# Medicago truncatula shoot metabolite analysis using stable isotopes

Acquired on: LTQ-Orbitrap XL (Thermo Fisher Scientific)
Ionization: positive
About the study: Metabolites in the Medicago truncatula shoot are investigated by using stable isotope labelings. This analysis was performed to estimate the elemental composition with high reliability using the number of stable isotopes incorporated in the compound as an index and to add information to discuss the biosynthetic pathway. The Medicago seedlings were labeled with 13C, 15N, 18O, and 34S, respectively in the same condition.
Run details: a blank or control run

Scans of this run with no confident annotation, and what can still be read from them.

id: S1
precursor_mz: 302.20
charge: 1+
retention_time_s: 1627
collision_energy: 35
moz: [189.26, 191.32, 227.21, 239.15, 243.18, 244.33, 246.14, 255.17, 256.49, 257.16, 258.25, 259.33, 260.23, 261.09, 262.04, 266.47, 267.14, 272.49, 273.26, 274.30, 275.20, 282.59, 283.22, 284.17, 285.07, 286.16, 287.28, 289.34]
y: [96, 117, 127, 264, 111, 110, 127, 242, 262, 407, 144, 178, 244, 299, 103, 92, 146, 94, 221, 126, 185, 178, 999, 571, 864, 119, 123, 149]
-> Tentative composition C15H28NO5+. The call may need more than this one scan.

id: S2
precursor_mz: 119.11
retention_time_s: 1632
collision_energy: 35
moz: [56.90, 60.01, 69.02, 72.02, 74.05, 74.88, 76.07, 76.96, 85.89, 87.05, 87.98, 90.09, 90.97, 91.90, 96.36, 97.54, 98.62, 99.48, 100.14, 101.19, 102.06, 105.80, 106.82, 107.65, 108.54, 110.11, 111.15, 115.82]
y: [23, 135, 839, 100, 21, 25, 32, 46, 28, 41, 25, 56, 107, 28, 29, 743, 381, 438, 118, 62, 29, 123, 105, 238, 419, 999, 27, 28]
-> Tentative composition C6H15O2+. The call may need more than this one scan.

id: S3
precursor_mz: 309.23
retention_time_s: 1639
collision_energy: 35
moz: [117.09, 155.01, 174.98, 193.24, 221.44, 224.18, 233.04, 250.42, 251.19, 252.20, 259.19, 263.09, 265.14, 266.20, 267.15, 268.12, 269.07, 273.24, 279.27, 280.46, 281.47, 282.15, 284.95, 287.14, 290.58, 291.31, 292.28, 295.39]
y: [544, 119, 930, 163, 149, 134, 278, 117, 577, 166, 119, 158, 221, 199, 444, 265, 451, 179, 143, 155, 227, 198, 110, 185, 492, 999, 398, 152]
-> Tentative composition C15H33O6+. The call may need more than this one scan.
